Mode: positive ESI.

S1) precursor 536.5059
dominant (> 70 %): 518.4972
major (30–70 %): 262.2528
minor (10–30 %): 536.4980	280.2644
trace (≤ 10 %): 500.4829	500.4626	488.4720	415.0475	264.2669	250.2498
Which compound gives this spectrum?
Best ion formula, uncertain: C34H66NO3+. This ion alone may not settle the call. RT 6.4 min.

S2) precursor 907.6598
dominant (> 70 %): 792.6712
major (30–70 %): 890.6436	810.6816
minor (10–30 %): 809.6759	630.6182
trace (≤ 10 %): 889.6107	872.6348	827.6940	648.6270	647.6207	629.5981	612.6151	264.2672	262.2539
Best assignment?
Ion C48H95N2O11S+, likely [M+NH4]+ of C48H91NO11S; structure open. A better scan would help confirm this. RT 6.8 min.
Assigned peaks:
  264.2672: C18H34N+
  630.6182: C42H80NO2+
  792.6712: C45H94NO7S+ (C3HNO4 lost)
  810.6816: C48H92NO8+ (H3NO3S lost)
  890.6436: C48H92NO11S+ (NH3 lost)

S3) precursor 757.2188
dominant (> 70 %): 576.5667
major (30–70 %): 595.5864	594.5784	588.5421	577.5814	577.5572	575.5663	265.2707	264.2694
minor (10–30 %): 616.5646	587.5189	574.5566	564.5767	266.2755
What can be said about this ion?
Best ion formula, uncertain: C33H41O20+. RT 7.2 min.

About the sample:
Sample origin: Mus musculus
Study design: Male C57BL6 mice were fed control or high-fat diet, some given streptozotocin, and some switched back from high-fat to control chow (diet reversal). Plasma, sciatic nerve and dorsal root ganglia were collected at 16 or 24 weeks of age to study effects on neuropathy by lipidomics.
This injection: treatment: high-fat diet; time: 16 weeks of age; strain: C57BL/6; material: dorsal root ganglia
Data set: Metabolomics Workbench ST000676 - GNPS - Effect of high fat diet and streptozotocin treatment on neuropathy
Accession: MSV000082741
